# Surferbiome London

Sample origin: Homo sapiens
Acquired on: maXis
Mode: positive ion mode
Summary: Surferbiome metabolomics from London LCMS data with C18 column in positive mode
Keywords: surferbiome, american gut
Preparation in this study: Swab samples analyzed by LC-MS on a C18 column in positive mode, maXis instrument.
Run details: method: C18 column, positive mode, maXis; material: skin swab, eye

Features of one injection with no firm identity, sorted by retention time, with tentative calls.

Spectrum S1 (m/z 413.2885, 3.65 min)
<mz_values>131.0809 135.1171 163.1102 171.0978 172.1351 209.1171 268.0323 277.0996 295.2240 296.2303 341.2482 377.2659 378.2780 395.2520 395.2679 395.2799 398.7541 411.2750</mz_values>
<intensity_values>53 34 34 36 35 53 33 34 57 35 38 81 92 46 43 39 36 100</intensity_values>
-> Tentative composition C23H41O6+. A better scan would help confirm this. Much of the strong signal is not assigned to this ion.

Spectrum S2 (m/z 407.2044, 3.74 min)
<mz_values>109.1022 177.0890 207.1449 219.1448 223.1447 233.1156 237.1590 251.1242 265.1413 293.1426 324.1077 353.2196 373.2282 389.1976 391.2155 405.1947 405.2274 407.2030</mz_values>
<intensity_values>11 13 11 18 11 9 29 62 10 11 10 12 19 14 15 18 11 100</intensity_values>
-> Tentative composition C20H32NaO7+. The call may need more than this one scan.

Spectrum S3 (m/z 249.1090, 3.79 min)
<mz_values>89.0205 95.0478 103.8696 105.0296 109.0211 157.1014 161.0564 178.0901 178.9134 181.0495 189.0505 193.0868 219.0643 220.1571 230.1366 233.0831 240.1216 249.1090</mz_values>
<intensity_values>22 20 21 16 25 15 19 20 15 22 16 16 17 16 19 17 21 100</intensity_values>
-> Tentative composition C12H18NaO4+. Another ion of the same compound would help confirm this.

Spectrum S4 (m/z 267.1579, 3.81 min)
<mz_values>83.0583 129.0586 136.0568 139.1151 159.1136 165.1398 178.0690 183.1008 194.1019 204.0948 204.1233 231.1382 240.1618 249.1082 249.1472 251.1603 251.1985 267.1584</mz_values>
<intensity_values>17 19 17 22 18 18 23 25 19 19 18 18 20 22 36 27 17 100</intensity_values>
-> Tentative composition C15H23O4+. A better scan would help confirm this. Much of the strong signal is not assigned to this ion.

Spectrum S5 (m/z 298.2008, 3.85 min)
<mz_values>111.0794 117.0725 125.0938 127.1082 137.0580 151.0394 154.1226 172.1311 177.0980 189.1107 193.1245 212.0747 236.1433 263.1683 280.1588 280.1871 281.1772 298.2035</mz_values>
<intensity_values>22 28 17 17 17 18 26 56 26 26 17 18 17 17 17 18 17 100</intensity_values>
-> Low-mass fragments fit 154.1226 C9H16NO+. No confident formula. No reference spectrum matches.

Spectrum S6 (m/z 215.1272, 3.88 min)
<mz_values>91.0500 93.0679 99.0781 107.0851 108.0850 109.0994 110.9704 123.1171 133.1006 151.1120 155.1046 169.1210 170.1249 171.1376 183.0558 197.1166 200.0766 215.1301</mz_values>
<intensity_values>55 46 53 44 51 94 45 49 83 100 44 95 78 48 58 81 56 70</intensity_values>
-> Precursor loses H2O to 197.1166, CO2 to 171.1376, CH2O2 to 169.1210, C2H4O2 to 155.1046. Low-mass fragments fit 171.1376 C10H19O2+, 151.1120 C10H15O+, 123.1171 C9H15+, 107.0851 C8H11+. No confident formula. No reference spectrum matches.

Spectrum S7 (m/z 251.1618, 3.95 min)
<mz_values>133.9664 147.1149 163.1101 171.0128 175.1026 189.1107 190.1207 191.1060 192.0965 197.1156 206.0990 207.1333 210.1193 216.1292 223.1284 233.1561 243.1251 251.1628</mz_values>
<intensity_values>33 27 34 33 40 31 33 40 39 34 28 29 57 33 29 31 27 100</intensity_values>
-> Precursor loses C2H4 to 223.1284. No confident formula. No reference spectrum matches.

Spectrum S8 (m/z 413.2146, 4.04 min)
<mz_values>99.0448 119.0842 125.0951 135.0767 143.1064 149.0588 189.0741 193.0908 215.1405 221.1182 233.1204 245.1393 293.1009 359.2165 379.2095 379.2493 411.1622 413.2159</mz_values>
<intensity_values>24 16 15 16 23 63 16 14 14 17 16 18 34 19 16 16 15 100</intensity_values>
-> Low-mass fragments fit 143.1064 C8H15O2+, 119.0842 C9H11+. No confident formula. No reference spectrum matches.

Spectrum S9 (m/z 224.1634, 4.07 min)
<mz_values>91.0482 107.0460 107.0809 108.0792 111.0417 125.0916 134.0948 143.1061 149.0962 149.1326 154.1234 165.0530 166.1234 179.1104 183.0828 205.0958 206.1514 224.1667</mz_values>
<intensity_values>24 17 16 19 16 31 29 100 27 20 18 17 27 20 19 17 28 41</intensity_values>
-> The ion is C13H22NO2+. A better scan would help confirm this.

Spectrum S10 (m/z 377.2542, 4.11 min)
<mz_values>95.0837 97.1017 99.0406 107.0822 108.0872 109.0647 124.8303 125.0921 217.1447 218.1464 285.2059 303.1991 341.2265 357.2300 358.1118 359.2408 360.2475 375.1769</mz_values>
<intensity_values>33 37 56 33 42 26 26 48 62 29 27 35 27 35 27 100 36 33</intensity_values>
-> The ion is C19H37O7+. A better scan would help confirm this. Much of the strong signal is not assigned to this ion.

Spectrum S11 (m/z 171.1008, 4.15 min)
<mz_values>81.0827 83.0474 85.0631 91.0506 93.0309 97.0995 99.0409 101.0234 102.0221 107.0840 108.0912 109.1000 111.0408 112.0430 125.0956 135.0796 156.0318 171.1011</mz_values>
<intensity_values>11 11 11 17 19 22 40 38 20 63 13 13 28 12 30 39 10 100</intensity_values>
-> The ion is C9H15O3+. A better scan would help confirm this. Much of the strong signal is not assigned to this ion.

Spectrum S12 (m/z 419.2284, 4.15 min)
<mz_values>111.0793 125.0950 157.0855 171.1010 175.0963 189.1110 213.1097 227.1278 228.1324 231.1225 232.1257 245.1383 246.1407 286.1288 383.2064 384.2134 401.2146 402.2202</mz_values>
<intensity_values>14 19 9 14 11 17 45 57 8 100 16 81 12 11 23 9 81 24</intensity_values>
<ion>"C7H11O+" "C8H13O+" "C8H13O3+" "C9H15O3+" "C8H15O4+" "C9H17O4+" "" "C12H19O4+" "" "C11H19O5+" "" "C12H21O5+" "" "" "C20H31O7+ (loss of 2 H2O)" "" "C20H33O8+ (loss of H2O)" ""</ion>
-> Tentative composition C20H35O9+.

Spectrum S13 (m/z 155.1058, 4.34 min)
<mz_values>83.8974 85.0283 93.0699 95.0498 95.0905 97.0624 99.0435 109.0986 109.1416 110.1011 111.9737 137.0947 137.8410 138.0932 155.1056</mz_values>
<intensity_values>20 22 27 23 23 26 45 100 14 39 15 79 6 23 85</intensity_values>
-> The ion is C9H15O2+. A better scan would help confirm this.

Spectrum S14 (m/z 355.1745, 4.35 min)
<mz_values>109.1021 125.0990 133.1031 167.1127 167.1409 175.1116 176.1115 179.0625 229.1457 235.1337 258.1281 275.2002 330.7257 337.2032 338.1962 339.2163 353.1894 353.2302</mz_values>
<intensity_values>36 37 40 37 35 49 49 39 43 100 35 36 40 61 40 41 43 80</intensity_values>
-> Tentative composition C18H27O7+. A better scan would help confirm this. Much of the strong signal is not assigned to this ion.

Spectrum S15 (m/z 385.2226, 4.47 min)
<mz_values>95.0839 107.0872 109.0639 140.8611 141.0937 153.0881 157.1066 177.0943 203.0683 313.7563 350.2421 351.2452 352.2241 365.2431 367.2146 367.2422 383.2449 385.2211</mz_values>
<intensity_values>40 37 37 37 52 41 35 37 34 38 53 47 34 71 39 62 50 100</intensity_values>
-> Tentative composition C20H33O7+. Much of the strong signal is not assigned to this ion.

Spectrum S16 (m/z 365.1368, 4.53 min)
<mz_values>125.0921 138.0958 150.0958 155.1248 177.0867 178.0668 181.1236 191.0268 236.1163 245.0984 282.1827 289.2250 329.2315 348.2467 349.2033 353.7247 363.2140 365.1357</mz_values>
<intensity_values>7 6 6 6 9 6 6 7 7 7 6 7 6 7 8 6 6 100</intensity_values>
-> The ion is C20H22NaO5+. Another ion of the same compound would help confirm this.

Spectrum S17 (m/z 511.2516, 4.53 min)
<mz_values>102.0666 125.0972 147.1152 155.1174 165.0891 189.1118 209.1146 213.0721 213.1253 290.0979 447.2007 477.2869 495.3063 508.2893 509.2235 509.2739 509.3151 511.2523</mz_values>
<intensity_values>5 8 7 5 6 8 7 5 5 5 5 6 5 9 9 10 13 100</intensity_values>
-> Tentative composition C24H40NaO10+. Another ion of the same compound would help confirm this.

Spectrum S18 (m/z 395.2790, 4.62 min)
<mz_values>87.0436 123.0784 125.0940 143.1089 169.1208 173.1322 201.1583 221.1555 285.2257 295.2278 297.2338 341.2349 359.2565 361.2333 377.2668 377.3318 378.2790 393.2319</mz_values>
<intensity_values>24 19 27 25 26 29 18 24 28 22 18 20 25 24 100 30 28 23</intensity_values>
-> Tentative composition C23H39O5+.

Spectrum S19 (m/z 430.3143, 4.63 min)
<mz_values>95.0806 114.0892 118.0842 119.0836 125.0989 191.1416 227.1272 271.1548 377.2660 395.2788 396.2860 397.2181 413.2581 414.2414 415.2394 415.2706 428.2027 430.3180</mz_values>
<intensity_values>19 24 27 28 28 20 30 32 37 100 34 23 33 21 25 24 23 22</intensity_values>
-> No confident formula. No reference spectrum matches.

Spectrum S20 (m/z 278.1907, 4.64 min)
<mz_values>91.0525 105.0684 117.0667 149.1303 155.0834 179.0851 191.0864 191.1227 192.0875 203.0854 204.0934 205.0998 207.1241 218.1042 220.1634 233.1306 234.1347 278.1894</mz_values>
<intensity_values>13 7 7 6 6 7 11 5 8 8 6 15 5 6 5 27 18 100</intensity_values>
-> The ion is C20H24N+.

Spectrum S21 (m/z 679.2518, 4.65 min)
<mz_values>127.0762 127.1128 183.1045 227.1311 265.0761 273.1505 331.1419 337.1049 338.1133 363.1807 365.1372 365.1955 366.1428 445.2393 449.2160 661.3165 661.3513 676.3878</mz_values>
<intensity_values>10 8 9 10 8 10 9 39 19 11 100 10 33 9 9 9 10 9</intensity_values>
<ion>"" "" "" "" "" "" "C21H19N2O2+" "" "C18H16N3O4+" "" "" "" "" "C30H29N4+" "" "" "" ""</ion>
-> Tentative composition C36H35N6O8+.
Structure candidates for C36H34N6O8 [M+H]+, most likely first: CCOc1nc2cccc(C(=O)OC(C)OC(=O)OCc3nc(C)c(C)nc3C)c2n1Cc1ccc(-c2ccccc2-c2noc(=O)[nH]2)cc1: 0.13; not listed: 0.87

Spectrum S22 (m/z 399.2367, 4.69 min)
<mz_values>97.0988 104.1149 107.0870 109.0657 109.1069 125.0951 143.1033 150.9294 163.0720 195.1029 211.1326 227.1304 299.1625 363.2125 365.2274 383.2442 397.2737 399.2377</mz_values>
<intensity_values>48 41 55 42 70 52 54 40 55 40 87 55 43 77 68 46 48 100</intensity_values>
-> Tentative composition C21H35O7+. A better scan would help confirm this. Much of the strong signal is not assigned to this ion.

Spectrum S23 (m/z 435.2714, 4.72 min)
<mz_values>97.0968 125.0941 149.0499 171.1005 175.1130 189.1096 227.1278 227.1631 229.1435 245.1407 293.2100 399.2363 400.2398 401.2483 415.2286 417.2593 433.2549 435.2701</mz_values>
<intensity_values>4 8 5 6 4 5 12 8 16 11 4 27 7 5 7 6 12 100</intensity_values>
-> Precursor loses H2O to 417.2593. No confident formula. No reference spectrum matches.

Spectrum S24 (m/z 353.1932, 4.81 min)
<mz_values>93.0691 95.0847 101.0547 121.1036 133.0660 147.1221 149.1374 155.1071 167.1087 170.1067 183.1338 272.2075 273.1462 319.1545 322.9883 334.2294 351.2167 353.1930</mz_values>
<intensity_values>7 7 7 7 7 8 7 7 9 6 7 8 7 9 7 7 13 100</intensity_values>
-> Tentative composition C17H30NaO6+. Another ion of the same compound would help confirm this.

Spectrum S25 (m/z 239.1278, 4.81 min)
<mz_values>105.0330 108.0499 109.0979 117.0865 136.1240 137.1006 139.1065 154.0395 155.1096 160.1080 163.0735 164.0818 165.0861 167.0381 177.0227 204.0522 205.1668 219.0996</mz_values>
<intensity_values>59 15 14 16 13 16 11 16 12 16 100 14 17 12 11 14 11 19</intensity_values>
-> C13H19O4+; most likely C13H18O4 as [M+H]+. No structure assigned. Much of the strong signal is not assigned to this ion.
